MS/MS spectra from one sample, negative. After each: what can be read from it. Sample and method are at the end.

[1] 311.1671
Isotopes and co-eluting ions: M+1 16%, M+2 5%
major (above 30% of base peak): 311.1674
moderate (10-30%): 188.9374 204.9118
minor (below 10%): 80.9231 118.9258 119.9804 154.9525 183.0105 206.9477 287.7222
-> Tentative composition C17H27O3S-. RT 23 s. CE 35.

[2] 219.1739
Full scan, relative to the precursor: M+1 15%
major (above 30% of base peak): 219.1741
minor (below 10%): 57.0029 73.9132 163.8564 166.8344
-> Tentative composition C15H23O-. RT 47 s. CE 35.

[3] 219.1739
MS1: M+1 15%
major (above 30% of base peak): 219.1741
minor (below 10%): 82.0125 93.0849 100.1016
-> Tentative composition C15H23O-. RT 70 s. CE 35.

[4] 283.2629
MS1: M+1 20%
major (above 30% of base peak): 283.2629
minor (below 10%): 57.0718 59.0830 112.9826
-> The ion is C18H35O2-. RT 90 s. CE 35.

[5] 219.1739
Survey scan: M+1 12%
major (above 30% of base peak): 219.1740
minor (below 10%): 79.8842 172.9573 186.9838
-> Tentative composition C15H23O-. RT 93 s. CE 35.

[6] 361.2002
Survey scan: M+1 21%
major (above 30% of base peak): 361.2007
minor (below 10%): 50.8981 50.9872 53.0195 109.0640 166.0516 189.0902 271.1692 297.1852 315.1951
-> Mass differences fit CH2O2 to 315.1951, CH2O2 + H2O to 297.1852. Formula: undetermined. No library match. RT 112 s. CE 35.

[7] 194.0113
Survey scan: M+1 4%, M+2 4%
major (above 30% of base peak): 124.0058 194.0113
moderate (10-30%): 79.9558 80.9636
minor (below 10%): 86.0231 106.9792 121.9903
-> Ion C5H8NO5S-, likely [M-H]- of C5H9NO5S; structure open. RT 135 s. CE 35.

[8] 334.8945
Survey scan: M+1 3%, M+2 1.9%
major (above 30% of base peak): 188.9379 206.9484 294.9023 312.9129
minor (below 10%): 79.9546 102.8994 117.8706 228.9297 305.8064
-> Likely inorganic or metal-containing ion. (p = 0.80). RT 144 s. CE 35.

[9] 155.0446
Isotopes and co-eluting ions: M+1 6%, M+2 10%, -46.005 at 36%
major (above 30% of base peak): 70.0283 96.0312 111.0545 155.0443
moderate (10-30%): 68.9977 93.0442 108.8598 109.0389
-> Mass differences fit CO2 to 111.0545, CH2O2 to 109.0389. Formula: undetermined. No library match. RT 151 s. CE 35.

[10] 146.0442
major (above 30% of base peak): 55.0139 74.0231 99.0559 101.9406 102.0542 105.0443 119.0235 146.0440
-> Tentative composition C5H8NO4-. May be an in-source fragment. The spectrum may be mixed. RT 180 s. CE 35.

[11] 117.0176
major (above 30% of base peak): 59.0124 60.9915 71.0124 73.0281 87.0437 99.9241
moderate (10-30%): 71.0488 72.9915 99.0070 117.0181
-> Mass differences fit CO2 to 73.0281, CH2O2 to 71.0124. Formula: undetermined. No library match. The spectrum may be mixed. RT 190 s. CE 35.

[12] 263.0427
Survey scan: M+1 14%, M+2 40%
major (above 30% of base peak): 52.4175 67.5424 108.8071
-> The ion is C9H12ClN2O5-. Another ion of the same compound would help confirm this. Some main peaks are unassigned, so the spectrum may be mixed. RT 190 s. CE 35.

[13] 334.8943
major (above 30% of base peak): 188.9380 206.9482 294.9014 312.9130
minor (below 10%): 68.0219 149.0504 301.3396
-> Likely inorganic or metal-containing ion. (p = 0.80). RT 217 s. CE 35.

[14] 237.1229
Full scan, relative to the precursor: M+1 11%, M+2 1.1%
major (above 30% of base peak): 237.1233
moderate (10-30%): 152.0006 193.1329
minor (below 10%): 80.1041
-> The ion is C12H17N2O3-. A better scan would help confirm this. RT 226 s. CE 35.

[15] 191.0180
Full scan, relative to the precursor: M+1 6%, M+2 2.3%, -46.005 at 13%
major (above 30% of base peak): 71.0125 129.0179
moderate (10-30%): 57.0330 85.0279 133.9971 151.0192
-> The ion is C6H7O7-. A better scan would help confirm this. RT 236 s. CE 35.

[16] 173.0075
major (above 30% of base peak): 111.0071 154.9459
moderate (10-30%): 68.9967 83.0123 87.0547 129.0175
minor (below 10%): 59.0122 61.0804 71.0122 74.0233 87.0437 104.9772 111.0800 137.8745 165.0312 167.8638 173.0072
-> Tentative composition C6H5O6-. Another ion of the same compound would help confirm this. Some main peaks are unassigned, so the spectrum may be mixed. The spectrum may be mixed. RT 237 s. CE 35.

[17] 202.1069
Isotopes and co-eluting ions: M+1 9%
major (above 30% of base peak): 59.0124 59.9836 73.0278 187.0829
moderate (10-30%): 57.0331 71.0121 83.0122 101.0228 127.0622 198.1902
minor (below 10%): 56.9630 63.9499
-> Ion C9H16NO4-, likely [M-H]- of C9H17NO4; structure open. Some main peaks are unassigned, so the spectrum may be mixed. RT 263 s. CE 35.

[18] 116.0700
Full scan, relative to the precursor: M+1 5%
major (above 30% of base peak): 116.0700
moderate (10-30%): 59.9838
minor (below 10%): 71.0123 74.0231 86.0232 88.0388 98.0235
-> Mass differences fit C2H4 to 88.0388, C3H6 to 74.0231, C2H7N to 71.0123. Formula: undetermined. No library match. RT 269 s. CE 35.

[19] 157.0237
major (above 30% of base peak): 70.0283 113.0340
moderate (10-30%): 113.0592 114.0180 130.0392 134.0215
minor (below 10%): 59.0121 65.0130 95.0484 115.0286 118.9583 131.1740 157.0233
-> The ion is C5H5N2O4-. The spectrum may be mixed. RT 269 s. CE 35.

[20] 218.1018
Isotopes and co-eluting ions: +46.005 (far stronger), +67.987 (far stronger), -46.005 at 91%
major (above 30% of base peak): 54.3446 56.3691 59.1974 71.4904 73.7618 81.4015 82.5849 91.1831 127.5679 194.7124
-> The ion is C9H16NO5-. A better scan would help confirm this. Some main peaks are unassigned, so the spectrum may be mixed. RT 272 s. CE 35.

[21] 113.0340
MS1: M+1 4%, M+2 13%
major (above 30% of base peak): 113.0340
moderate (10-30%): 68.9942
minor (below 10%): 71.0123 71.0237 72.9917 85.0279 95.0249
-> Mass differences fit H2O to 95.0249, C2H2O to 71.0237. Low-mass fragments fit 95.0249 C4H3N2O-. Formula: undetermined. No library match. RT 275 s. CE 35.

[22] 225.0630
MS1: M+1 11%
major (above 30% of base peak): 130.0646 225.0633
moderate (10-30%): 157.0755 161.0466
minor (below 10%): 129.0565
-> The ion is C11H10N2NaO2-. Another ion of the same compound would help confirm this. RT 287 s. CE 35.

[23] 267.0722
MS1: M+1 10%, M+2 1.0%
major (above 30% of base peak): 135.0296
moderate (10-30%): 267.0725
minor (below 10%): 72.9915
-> Tentative composition C10H11N4O5-. (p = 0.51). RT 296 s. CE 35.
Assigned peaks: 135.0296: C4H7O5- loss of C6H4N4; 267.0725: C10H11N4O5- (precursor)
Structure candidates for C10H12N4O5 [M-H]-, most likely first: Inosine, O=c1nc[nH]c2c1ncn2C1OC(CO)C(O)C1O, p=0.34; Allopurinol riboside, OCC1OC(n2ncc3c(O)ncnc32)C(O)C1O, p=0.04; something else, p=0.62

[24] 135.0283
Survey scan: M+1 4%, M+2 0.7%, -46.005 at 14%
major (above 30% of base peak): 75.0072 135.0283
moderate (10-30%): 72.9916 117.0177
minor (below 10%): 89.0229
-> Mass differences fit H2O to 117.0177, C2H4O2 to 75.0072. Formula: undetermined. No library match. RT 309 s. CE 35.

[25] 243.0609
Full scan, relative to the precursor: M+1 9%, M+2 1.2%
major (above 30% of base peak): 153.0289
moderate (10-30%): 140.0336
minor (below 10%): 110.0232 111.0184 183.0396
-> C9H12N2O6, seen as [M-H]-; assigned to Pseudouridine, O=c1[nH]cc(C2OC(CO)C(O)C2O)c(=O)[nH]1. RT 312 s. CE 35.

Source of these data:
Organism: Mus musculus
Acquired on: Thermo Q Exactive Orbitrap
Preparation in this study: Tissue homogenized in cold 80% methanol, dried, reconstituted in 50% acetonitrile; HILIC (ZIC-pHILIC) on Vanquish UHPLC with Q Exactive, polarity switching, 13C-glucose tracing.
This injection: material: placenta; method: HILIC, polarity switching, 13C-glucose tracing; genotype: wild type; chromatography: HILIC; SeQuant ZIC-HILIC (150 x 2.1mm,5um)
Data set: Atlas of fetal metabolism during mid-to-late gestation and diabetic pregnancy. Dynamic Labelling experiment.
